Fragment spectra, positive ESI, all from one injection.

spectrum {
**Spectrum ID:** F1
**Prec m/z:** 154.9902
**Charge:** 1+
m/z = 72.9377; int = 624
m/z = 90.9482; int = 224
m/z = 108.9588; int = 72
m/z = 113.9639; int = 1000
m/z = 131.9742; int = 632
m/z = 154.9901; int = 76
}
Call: Likely inorganic or metal-containing ion. tR 365 s.

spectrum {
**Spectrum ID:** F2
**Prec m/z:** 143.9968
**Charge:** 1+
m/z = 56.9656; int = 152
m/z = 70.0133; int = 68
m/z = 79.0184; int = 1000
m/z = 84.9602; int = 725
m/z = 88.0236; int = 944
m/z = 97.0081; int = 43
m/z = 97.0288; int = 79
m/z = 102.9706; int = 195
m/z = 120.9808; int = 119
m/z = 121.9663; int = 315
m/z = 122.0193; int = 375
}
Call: Fragments with one fitting formula: 97.0288 C5H5O2+, 79.0184 C5H3O+. No formula scored well. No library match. tR 367 s.

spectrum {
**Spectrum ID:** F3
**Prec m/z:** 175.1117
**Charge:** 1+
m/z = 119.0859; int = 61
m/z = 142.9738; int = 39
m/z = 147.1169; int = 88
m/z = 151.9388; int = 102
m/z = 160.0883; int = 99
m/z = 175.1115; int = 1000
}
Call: Ion C12H15O+, likely [M+H]+ of C12H14O; structure open. tR 367 s.
Annotated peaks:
- 119.0859 C9H11+ loss of C3H4O
- 147.1169 C11H15+ loss of CO
- 160.0883 C11H12O+•
- 175.1115 precursor
Possible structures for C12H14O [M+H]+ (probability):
- 2-ethenyl-5,8-dimethylspiro[2.5]octa-4,7-dien-6-one, C=CC1CC12C=C(C)C(=O)C=C2C: 0.33
- 3-ethenyl-1,3-dimethylbicyclo[2.2.2]octa-5,7-dien-2-one, C=CC1(C)C(=O)C2(C)C=CC1C=C2: 0.18
- 8,8-dimethyl-2H-cyclohepta[b]pyran, CC1(C)C=CC=C2C=CCOC2=C1: 0.13
- something else: 0.36

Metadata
Sample origin: Rattus norvegicus
MS platform: Q Exactive
Material: feces
Strain: Sprague Dawley
Time: time point 4
Latitude and longitude as deposited: 42.06 N, 87.67 W
Sleep: sleep deprivation
Method: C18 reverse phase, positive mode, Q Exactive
Extract: methanol-water methanol-water (1:1)
Treatment: prebiotic diet (GOS and polydextrose)
Study: ONR Primary - Stool and Plasma
